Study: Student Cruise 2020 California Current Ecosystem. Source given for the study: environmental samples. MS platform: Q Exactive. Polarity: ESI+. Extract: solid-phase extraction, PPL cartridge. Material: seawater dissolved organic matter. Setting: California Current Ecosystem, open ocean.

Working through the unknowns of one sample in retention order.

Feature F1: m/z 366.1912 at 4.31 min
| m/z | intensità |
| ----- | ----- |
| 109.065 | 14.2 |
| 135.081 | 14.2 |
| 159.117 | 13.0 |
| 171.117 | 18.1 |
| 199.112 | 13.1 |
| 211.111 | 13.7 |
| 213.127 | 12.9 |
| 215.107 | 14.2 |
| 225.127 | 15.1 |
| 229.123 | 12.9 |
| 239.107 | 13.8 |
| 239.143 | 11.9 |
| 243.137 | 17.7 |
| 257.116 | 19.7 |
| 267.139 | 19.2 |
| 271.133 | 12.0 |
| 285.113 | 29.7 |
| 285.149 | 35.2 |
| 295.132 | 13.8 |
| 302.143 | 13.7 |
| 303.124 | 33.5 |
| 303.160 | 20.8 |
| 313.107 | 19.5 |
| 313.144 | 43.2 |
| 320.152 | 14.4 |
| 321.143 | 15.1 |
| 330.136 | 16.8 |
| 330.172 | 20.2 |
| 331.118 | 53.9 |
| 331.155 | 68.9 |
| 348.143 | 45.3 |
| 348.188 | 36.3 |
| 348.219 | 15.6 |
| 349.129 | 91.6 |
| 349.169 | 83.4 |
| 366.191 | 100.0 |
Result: The ion is C19H28NO6+. This scan alone may not settle the call.

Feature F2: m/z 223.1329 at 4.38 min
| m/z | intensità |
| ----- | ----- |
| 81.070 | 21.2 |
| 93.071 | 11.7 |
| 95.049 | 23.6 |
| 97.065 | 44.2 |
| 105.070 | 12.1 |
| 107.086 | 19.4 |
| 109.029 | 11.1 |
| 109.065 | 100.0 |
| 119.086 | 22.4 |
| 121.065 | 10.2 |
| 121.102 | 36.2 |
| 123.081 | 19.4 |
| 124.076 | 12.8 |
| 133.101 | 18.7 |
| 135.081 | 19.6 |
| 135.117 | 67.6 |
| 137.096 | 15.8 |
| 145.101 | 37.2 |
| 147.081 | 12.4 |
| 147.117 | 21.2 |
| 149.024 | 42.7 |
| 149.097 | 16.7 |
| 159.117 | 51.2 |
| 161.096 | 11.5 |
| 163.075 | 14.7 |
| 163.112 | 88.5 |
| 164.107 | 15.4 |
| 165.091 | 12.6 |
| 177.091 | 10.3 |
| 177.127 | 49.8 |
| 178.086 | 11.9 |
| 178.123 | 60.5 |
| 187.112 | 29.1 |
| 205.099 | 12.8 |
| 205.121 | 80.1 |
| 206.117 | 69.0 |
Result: Precursor loses 2 H2O to 187.112, CH2O2 to 177.127, C2H4O2 to 163.112, CH2O2 + H2O to 159.117. By mass alone: 149.097 C10H13O+, 147.117 C11H15+, 147.081 C10H11O+, 137.096 C9H13O+, 135.117 C10H15+, 135.081 C9H11O+, 123.081 C8H11O+, 121.102 C9H13+, 121.065 C8H9O+, 119.086 C9H11+, 109.065 C7H9O+, 109.029 C6H5O2+, 107.086 C8H11+, 105.070 C8H9+, 97.065 C6H9O+, 95.049 C6H7O+, 93.071 C7H9+, 81.070 C6H9+.

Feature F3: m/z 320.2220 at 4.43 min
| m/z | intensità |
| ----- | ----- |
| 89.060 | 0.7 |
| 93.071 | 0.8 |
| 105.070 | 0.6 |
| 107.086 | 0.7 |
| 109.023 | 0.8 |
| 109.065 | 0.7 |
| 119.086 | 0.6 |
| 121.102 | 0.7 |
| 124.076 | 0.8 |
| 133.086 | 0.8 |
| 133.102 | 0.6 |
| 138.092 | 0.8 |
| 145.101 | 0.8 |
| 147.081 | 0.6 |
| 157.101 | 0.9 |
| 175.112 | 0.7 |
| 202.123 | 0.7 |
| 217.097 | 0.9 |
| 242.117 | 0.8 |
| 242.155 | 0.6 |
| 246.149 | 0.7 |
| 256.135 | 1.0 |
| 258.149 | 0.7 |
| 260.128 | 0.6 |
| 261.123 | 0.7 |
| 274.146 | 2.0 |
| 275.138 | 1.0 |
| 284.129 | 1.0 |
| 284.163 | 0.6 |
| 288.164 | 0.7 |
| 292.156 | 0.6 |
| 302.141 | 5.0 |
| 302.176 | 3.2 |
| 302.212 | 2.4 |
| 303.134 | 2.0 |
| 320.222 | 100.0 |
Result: Best ion formula, uncertain: C19H30NO3+.

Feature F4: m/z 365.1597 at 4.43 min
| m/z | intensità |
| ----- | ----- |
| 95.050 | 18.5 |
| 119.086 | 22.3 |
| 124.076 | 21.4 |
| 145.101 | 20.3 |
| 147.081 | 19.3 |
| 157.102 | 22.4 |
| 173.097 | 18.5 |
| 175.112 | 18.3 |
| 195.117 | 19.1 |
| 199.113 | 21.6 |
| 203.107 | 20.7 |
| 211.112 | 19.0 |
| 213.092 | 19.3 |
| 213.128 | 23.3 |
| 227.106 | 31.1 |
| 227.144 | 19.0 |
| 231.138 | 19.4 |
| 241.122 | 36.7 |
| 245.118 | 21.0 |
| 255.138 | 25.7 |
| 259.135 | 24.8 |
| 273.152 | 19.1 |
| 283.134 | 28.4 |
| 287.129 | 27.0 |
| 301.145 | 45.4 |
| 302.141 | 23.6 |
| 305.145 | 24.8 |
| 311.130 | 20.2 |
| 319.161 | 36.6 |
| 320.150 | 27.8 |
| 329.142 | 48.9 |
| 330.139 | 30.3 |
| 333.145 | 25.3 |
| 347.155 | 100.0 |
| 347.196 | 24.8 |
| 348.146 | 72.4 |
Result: Precursor loses 3 H2O to 311.130, CH2O2 + H2O to 301.145, C6H10O5 to 203.107. By mass alone: 157.102 C12H13+, 124.076 C7H10NO+, 119.086 C9H11+, 95.050 C6H7O+.

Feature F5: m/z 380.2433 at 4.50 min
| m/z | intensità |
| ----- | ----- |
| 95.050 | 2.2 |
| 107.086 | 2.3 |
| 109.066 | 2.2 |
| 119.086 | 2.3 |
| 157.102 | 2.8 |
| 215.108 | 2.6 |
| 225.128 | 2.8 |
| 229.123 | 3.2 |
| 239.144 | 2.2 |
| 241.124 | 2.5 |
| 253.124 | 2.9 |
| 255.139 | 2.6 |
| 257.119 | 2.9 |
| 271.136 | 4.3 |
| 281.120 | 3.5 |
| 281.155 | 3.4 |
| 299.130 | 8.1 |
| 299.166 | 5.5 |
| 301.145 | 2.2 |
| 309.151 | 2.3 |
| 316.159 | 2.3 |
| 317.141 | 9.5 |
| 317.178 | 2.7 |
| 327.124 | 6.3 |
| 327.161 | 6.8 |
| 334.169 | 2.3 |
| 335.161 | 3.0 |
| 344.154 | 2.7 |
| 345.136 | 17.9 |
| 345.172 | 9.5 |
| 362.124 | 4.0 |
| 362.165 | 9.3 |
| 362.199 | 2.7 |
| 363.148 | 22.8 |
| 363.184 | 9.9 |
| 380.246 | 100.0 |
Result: Probably not a sample metabolite as such: calcium adduct ion, CaC15H38N3O5+. Estimated probability 0.57.

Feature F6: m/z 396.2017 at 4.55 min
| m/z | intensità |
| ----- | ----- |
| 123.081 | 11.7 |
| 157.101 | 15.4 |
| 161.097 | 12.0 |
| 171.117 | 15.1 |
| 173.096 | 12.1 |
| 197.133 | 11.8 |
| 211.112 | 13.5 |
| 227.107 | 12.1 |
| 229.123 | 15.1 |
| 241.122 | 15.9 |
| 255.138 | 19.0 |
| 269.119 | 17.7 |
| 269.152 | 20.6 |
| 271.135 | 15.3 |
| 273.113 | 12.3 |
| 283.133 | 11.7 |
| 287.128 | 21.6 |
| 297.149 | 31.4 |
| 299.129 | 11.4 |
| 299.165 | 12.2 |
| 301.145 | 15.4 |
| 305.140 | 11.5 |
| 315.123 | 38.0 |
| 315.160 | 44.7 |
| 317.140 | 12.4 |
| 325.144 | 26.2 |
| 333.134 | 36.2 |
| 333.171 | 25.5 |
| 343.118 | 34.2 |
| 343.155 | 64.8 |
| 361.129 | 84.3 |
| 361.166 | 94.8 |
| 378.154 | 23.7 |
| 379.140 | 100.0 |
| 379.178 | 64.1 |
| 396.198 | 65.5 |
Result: Precursor loses H2O + NH3 to 361.166, C3H9NO2 to 305.140. By mass alone: 171.117 C13H15+, 123.081 C8H11O+.

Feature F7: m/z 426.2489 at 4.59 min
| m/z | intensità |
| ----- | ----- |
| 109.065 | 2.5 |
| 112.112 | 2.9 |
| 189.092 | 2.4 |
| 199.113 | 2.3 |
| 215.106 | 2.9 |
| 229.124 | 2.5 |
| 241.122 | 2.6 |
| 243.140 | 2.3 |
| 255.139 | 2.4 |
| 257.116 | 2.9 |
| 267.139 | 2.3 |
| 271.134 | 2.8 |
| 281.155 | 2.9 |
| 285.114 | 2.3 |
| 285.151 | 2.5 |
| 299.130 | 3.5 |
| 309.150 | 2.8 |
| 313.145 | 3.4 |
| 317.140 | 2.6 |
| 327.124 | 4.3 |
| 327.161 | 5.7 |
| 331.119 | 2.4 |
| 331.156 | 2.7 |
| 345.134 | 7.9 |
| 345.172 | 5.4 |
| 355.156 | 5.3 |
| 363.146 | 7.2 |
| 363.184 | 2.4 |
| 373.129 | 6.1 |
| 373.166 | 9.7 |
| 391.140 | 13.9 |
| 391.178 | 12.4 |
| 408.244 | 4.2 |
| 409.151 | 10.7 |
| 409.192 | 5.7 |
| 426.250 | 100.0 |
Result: By mass alone: 112.112 C7H14N+, 109.065 C7H9O+.

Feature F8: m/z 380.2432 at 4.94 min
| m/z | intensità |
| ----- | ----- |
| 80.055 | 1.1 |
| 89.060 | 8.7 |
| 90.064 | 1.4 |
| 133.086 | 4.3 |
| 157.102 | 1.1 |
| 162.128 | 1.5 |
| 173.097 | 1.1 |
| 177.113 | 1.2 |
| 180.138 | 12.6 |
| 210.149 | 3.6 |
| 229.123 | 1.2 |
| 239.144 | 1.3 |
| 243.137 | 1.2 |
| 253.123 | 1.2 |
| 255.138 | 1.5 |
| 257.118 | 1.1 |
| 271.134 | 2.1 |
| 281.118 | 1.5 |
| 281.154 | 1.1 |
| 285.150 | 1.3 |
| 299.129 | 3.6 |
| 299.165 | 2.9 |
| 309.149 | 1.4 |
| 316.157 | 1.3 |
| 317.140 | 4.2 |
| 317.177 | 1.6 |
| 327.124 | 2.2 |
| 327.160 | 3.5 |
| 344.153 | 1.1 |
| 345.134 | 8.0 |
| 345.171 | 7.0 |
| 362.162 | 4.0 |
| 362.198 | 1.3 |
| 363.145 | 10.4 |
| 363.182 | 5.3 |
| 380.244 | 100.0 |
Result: Ion C21H34NO5+, likely [M+H]+ of C21H33NO5; structure open.

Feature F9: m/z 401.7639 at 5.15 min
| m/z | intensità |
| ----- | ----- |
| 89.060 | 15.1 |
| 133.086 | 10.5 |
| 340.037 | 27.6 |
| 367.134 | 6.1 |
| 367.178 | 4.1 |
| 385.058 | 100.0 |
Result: By mass alone: 89.060 C4H9O2+.

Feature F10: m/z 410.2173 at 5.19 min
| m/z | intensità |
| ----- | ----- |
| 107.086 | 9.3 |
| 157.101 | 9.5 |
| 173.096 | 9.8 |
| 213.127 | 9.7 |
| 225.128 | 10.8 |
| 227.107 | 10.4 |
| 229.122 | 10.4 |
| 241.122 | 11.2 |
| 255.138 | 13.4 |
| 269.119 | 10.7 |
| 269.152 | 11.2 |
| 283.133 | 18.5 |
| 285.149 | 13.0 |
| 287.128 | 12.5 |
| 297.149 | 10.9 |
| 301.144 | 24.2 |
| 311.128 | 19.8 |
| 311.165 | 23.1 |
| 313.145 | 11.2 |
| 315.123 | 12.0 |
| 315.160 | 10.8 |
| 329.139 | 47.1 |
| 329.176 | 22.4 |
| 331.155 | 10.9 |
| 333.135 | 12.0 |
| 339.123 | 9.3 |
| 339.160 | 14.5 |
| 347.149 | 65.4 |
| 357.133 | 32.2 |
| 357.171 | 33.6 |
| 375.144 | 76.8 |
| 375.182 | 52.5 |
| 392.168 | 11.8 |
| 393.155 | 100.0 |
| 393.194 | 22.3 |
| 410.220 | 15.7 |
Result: Ion C21H32NO7+, likely [M+NH4]+ of C21H28O7; structure open. Estimated probability 0.96.
Annotated peaks: 107.086 C8H11+ | 157.101 C12H13+ | 173.096 C12H13O+ | 225.128 C16H17O+ | 283.133 C18H19O3+ | 285.149 C18H21O3+ | 297.149 C19H21O3+ | 301.144 C18H21O4+ | 311.128 C19H19O4+ loss of C2H13NO3 | 311.165 C20H23O3+ loss of CH9NO4 | 313.145 C19H21O4+ loss of C2H11NO3 | 315.123 C18H19O5+ loss of C3H13NO2 | 315.160 C19H23O4+ loss of C2H9NO3 | 329.139 C19H21O5+ loss of C2H11NO2 | 329.176 C20H25O4+ loss of CH7NO3 | 331.155 C19H23O5+ loss of C2H9NO2 | 333.135 C18H21O6+ loss of C3H11NO | 339.160 C21H23O4+ loss of H9NO3 | 347.149 C19H23O6+ loss of C2H9NO | 357.171 C21H25O5+ loss of 2 H2O + NH3 | 375.182 C21H27O6+ loss of H2O + NH3 | 410.220 precursor

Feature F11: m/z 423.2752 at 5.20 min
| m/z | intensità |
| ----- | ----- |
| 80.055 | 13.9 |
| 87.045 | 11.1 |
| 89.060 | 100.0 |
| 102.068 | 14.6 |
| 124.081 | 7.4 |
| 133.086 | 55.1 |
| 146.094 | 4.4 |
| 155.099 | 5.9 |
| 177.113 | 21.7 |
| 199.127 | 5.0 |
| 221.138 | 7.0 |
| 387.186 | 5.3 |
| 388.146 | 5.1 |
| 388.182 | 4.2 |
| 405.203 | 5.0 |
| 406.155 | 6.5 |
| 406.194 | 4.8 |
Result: By mass alone: 89.060 C4H9O2+, 87.045 C4H7O2+. Formula candidates: C24H39O6+, score 0.14.

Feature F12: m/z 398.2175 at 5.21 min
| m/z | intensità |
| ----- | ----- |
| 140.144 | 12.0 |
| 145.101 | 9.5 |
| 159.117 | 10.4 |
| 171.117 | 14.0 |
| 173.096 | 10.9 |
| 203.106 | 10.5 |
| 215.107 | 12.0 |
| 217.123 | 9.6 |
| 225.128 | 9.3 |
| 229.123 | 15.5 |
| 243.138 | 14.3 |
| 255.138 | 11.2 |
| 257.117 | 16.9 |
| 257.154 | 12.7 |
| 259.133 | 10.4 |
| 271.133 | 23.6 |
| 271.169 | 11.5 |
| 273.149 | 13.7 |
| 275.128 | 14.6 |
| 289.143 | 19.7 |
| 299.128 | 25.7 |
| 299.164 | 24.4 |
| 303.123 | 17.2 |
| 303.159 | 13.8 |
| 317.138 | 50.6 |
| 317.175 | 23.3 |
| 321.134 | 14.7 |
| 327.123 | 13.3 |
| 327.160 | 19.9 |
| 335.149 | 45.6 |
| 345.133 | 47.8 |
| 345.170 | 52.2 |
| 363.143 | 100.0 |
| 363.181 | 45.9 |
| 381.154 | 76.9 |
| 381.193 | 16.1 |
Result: Ion C20H32NO7+, likely [M+NH4]+ of C20H28O7; structure open. Estimated probability 0.96.
Annotated peaks: 159.117 C12H15+ | 171.117 C13H15+ | 173.096 C12H13O+ | 203.106 C13H15O2+ | 215.107 C14H15O2+ | 217.123 C14H17O2+ | 255.138 C17H19O2+ | 257.154 C17H21O2+ | 271.133 C17H19O3+ | 273.149 C17H21O3+ | 299.128 C18H19O4+ loss of C2H13NO3 | 299.164 C19H23O3+ loss of CH9NO4 | 303.123 C17H19O5+ loss of C3H13NO2 | 303.159 C18H23O4+ loss of C2H9NO3 | 317.138 C18H21O5+ loss of C2H11NO2 | 317.175 C19H25O4+ loss of CH7NO3 | 321.134 C17H21O6+ loss of C3H11NO | 327.160 C20H23O4+ loss of H9NO3 | 345.170 C20H25O5+ loss of 2 H2O + NH3 | 363.181 C20H27O6+ loss of H2O + NH3 | 381.193 C20H29O7+ loss of NH3

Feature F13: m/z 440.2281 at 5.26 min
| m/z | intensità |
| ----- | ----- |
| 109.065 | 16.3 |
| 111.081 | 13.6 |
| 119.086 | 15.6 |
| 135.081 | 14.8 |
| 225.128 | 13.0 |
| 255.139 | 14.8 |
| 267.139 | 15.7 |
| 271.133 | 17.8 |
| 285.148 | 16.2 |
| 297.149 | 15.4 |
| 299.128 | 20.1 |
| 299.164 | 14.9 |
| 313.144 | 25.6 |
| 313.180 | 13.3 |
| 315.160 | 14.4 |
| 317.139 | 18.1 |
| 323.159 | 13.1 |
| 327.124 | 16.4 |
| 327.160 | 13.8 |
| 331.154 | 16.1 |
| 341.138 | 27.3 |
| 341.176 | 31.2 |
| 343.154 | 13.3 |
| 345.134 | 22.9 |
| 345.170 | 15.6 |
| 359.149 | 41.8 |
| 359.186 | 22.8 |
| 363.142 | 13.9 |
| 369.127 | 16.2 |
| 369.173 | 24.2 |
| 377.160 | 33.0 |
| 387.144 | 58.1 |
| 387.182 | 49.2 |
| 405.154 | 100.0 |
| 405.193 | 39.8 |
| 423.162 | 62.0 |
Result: Ion C22H34NO8+, likely [M+NH4]+ of C22H30O8; structure open. Estimated probability 0.92.
Annotated peaks: 109.065 C7H9O+ | 111.081 C7H11O+ | 119.086 C9H11+ | 135.081 C9H11O+ | 225.128 C16H17O+ | 297.149 C19H21O3+ | 299.164 C19H23O3+ | 313.144 C19H21O4+ | 315.160 C19H23O4+ | 327.124 C19H19O5+ | 327.160 C20H23O4+ | 331.154 C19H23O5+ | 341.176 C21H25O4+ loss of CH9NO4 | 345.134 C19H21O6+ loss of C3H13NO2 | 345.170 C20H25O5+ loss of C2H9NO3 | 359.149 C20H23O6+ loss of C2H11NO2 | 359.186 C21H27O5+ loss of CH7NO3 | 377.160 C20H25O7+ loss of C2H9NO | 387.182 C22H27O6+ loss of 2 H2O + NH3 | 405.193 C22H29O7+ loss of H2O + NH3

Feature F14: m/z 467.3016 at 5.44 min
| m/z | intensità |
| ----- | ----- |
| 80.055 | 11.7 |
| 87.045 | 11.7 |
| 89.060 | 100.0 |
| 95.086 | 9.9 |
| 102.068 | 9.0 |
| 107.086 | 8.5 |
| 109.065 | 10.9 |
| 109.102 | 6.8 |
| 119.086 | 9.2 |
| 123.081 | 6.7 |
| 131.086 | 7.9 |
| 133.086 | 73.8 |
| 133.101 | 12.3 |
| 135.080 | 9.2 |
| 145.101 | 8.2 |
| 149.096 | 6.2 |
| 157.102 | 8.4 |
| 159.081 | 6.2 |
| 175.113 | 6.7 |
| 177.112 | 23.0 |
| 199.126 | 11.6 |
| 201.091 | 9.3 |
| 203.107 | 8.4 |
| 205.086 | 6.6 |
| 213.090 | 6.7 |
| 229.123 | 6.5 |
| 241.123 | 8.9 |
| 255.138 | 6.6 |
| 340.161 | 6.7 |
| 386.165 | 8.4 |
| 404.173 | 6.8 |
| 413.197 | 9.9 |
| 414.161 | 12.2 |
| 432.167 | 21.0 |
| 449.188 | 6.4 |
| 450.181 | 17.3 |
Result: By mass alone: 159.081 C11H11O+, 157.102 C12H13+, 149.096 C10H13O+, 135.080 C9H11O+, 131.086 C10H11+, 123.081 C8H11O+, 119.086 C9H11+, 109.102 C8H13+, 109.065 C7H9O+, 107.086 C8H11+, 95.086 C7H11+, 89.060 C4H9O2+, 87.045 C4H7O2+. Formula candidates: C26H43O7+, score 0.20.

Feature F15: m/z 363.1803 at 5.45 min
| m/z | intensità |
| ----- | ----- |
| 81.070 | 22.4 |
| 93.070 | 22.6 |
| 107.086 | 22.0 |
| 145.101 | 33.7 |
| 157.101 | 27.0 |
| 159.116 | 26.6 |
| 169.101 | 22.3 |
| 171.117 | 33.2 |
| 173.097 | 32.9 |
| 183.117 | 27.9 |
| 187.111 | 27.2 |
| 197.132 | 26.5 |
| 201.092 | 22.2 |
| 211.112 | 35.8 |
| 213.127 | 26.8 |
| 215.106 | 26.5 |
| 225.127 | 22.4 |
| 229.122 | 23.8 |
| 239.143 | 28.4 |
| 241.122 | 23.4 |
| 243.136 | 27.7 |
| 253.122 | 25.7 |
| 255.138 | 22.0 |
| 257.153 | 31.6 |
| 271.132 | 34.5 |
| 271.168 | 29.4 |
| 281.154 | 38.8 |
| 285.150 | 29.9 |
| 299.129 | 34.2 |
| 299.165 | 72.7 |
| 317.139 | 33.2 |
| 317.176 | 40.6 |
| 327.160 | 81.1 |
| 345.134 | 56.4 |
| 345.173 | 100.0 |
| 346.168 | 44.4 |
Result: Precursor loses 2 H2O to 327.160, CH2O2 to 317.176, C2H6O to 317.139, CH2O2 + H2O to 299.165. By mass alone: 171.117 C13H15+, 169.101 C13H13+, 157.101 C12H13+, 107.086 C8H11+, 93.070 C7H9+, 81.070 C6H9+.

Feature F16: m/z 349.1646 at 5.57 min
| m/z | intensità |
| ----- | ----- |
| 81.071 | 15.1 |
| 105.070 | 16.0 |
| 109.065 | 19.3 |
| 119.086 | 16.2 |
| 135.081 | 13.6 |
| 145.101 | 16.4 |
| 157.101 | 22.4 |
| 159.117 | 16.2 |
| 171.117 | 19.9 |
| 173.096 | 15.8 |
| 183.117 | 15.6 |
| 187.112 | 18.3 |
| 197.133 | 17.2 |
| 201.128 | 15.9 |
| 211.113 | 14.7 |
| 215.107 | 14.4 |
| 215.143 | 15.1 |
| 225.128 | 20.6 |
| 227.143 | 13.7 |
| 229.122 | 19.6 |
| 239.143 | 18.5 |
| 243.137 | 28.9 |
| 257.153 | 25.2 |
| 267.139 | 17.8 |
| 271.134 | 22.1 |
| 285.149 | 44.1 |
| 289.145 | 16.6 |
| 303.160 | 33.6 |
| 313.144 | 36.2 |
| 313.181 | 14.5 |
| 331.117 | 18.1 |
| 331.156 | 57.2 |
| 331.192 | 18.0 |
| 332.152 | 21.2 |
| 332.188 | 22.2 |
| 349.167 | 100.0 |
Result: Ion C19H25O6+, likely [M+H]+ of C19H24O6; structure open. Estimated probability 0.86.
Annotated peaks: 81.071 C6H9+ | 105.070 C8H9+ | 109.065 C7H9O+ | 119.086 C9H11+ | 135.081 C9H11O+ | 157.101 C12H13+ | 159.117 C12H15+ | 171.117 C13H15+ | 173.096 C12H13O+ | 183.117 C14H15+ | 187.112 C13H15O+ | 197.133 C15H17+ | 201.128 C14H17O+ | 211.113 C15H15O+ | 215.107 C14H15O2+ | 225.128 C16H17O+ | 227.143 C16H19O+ | 267.139 C18H19O2+ loss of CH6O4 | 271.134 C17H19O3+ loss of C2H6O3 | 285.149 C18H21O3+ loss of CH2O2 + H2O | 303.160 C18H23O4+ loss of CH2O2 | 313.144 C19H21O4+ loss of 2 H2O | 331.156 C19H23O5+ loss of H2O | 349.167 precursor
